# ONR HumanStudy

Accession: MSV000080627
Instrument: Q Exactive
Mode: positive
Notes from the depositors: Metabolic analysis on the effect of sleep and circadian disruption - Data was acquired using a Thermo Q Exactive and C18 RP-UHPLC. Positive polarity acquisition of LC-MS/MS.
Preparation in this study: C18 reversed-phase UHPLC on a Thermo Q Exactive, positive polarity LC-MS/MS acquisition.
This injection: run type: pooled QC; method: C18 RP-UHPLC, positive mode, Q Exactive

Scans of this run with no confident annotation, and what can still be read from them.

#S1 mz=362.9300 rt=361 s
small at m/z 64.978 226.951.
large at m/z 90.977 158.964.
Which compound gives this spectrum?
Probably not a sample metabolite as such: salt cluster ion, C5H5O10Na6+.

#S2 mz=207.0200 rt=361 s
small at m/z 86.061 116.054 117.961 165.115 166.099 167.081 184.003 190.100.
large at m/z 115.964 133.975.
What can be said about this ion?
Likely inorganic or metal-containing ion. A better scan would help confirm this.

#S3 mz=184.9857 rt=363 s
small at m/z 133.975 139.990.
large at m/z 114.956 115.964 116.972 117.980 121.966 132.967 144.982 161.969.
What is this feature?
Likely inorganic or metal-containing ion.

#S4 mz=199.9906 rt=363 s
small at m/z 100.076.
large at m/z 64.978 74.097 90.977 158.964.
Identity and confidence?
Likely inorganic or metal-containing ion.

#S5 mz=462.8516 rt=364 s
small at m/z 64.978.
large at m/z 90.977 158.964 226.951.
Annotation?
Probably not a sample metabolite as such: salt cluster ion, C4H8O10Cl2Na6K+.

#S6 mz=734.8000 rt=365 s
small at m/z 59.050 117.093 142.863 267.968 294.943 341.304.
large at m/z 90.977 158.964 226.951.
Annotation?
Probably not a sample metabolite as such: salt cluster ion, C8H4O10Cl2F12Na6K+.

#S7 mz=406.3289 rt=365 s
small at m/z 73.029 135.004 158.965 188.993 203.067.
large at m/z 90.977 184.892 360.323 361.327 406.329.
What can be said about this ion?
Tentative composition C25H44NO3+. A better scan would help confirm this.

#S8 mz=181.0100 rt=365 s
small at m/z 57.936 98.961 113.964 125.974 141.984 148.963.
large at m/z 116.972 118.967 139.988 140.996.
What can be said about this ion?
Likely inorganic or metal-containing ion.

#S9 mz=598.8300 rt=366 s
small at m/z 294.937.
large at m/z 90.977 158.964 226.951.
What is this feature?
Likely inorganic or metal-containing ion.

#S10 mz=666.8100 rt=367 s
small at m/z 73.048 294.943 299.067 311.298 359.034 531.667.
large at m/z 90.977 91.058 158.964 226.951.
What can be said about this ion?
Likely inorganic or metal-containing ion.

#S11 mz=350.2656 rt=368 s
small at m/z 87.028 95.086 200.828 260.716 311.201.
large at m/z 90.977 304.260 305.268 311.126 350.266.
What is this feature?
Tentative composition C21H36NO3+. A better scan would help confirm this.
Fragment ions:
  m/z 95.086 C7H11+
  m/z 304.260 C20H34NO+ (loss of CH2O2)
  m/z 350.266 precursor
Ranked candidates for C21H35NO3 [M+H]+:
  0.22 2-amino-3-(4-dodecoxyphenyl)propanoic acid, CCCCCCCCCCCCOc1ccc(CC(N)C(=O)O)cc1
  0.78 not listed

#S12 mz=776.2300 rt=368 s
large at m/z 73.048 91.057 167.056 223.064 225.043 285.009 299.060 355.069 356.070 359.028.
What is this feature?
Likely siloxane background ion.

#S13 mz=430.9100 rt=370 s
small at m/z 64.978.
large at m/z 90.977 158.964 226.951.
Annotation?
Likely inorganic or metal-containing ion.

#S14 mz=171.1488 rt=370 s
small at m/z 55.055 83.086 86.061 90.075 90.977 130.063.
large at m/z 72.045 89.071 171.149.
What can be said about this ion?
[M+H]+ of C9H18N2O, probably 3-Cyclohexyl-1,1-dimethylurea, CN(C)C(=O)NC1CCCCC1.
Fragment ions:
  m/z 55.055 C4H7+
  m/z 72.045 C3H6NO+ (loss of C6H13N)
  m/z 83.086 C6H11+ (piece *C1CCCCC1)
  m/z 86.061 C4H8NO+ (loss of C5H11N)
  m/z 89.071 C3H9N2O+ (loss of C6H10)
  m/z 171.149 precursor
Ranked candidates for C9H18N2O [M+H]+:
  0.71 3-Cyclohexyl-1,1-dimethylurea, CN(C)C(=O)NC1CCCCC1
  0.29 not listed

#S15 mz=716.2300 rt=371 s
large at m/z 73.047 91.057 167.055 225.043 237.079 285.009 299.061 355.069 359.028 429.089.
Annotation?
Likely siloxane background ion.

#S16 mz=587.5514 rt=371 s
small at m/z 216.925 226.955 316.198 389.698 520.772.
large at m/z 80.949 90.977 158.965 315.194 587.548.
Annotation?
Tentative composition C36H72N2NaO2+. This ion alone may not settle the call.

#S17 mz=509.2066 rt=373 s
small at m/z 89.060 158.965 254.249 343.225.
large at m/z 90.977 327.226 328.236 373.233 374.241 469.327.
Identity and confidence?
No annotation.

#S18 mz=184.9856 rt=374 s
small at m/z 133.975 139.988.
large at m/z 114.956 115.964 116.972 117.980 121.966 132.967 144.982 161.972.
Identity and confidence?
Likely inorganic or metal-containing ion.

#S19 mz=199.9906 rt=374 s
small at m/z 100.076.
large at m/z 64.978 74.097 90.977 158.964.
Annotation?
Likely inorganic or metal-containing ion.

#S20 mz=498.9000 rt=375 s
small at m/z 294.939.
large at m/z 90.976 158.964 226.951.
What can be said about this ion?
Probably not a sample metabolite as such: salt cluster ion, C7H3O10F6Na6+.

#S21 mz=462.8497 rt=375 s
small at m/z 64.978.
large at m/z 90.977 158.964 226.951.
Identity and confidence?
Probably not a sample metabolite as such: salt cluster ion, C4H8O10Cl2Na6K+.

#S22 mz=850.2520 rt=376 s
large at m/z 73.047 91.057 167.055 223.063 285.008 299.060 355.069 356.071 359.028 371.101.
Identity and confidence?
Likely siloxane background ion.

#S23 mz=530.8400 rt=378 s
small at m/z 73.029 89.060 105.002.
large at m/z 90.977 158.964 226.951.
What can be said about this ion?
Probably not a sample metabolite as such: salt cluster ion, C5H9O12Cl2Na7K+.

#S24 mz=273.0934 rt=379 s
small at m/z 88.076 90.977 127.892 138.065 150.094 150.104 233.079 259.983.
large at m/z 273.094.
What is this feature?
Tentative composition C10H18NaO7+. This ion alone may not settle the call.

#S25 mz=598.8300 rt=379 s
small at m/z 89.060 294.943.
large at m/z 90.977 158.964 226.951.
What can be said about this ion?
Likely inorganic or metal-containing ion.

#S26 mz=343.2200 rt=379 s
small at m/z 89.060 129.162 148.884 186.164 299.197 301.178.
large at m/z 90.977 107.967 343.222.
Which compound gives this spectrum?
No confident match or formula.

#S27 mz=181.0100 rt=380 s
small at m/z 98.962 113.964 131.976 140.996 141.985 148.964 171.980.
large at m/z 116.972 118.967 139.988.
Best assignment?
Likely inorganic or metal-containing ion.

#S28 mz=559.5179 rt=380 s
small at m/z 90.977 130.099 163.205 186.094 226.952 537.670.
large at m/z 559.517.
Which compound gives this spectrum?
[M+Na]+ of C34H68N2O2; a weak lead is N-[2-(hexadecanoylamino)ethyl]hexadecanamide, CCCCCCCCCCCCCCCC(=O)NCCNC(=O)CCCCCCCCCCCCCCC or something close to it. Class: Fatty Acyls. This ion alone may not settle the call.

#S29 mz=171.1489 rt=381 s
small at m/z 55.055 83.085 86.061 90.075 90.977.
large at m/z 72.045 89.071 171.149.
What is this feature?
[M+H]+ of C9H18N2O, probably 3-Cyclohexyl-1,1-dimethylurea, CN(C)C(=O)NC1CCCCC1.
Fragment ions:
  m/z 55.055 C4H7+
  m/z 72.045 C3H6NO+ (loss of C6H13N)
  m/z 83.085 C6H11+ (piece *C1CCCCC1)
  m/z 89.071 C3H9N2O+ (loss of C6H10)
  m/z 171.149 precursor
Ranked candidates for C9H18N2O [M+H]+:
  0.71 3-Cyclohexyl-1,1-dimethylurea, CN(C)C(=O)NC1CCCCC1
  0.29 not listed

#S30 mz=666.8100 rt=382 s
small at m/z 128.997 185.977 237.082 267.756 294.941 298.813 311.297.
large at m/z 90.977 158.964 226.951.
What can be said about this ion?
Likely inorganic or metal-containing ion.

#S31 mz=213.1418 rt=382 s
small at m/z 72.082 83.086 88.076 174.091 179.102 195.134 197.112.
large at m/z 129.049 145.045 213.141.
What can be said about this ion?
Unassigned.

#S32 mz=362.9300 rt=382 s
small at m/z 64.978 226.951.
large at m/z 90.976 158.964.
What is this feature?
Probably not a sample metabolite as such: salt cluster ion, C5H5O10Na6+.

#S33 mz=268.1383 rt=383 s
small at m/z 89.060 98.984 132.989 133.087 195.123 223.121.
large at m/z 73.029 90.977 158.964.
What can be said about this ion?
Tentative composition C10H22NO7+. A better scan would help confirm this. Much of the strong signal is not assigned to this ion.

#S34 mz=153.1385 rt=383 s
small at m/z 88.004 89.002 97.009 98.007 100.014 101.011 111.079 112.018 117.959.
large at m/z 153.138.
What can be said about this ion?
Composition C9H17N2+; not identified further. This ion alone may not settle the call.
